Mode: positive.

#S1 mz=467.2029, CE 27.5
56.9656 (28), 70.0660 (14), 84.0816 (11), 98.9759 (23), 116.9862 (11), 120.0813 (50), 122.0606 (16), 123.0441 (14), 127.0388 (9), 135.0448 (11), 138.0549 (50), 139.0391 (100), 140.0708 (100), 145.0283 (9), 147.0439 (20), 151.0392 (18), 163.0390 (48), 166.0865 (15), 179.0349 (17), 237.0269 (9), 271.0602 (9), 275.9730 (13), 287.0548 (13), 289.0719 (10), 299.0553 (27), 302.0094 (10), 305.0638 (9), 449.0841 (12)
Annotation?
By mass alone: 166.0865 C9H12NO2+, 140.0708 C7H10NO2+, 139.0391 C7H7O3+, 138.0549 C7H8NO2+, 127.0388 C6H7O3+, 123.0441 C7H7O2+, 122.0606 C7H8NO+, 120.0813 C8H10N+. Often a marker: 120.0813 (phenylalanine immonium); isomers are possible. No formula scored well. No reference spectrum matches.

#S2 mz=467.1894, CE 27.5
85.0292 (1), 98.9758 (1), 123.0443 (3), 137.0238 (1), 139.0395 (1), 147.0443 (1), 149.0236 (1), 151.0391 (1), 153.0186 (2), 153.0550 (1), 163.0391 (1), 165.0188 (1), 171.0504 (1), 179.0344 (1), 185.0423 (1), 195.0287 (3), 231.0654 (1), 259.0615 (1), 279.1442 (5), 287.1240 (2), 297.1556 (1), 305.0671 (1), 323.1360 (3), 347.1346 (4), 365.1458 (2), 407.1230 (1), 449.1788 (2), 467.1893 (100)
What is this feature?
Losses from the precursor: H2O to 449.1788. By mass alone: 153.0550 C8H9O3+, 139.0395 C7H7O3+, 123.0443 C7H7O2+. No formula scored well. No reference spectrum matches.

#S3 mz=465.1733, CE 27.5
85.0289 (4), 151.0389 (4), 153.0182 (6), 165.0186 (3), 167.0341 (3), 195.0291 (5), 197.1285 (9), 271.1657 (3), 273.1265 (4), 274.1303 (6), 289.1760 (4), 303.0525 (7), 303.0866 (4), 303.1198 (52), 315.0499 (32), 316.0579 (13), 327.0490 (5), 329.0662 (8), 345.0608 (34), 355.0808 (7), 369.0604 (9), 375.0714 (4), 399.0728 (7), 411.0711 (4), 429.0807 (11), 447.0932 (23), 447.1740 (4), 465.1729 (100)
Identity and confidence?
Losses from the precursor: C6H10O5 to 303.1198. By mass alone: 153.0182 C7H5O4+, 151.0389 C8H7O3+, 85.0289 C4H5O2+. No formula scored well. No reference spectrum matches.

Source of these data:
Species named by the depositors: Rhynchosia volubilis
Acquired on: Q Exactive
Title: Reference metabolome of Rhynchosia volubilis, several tissues, redundant spectra removed
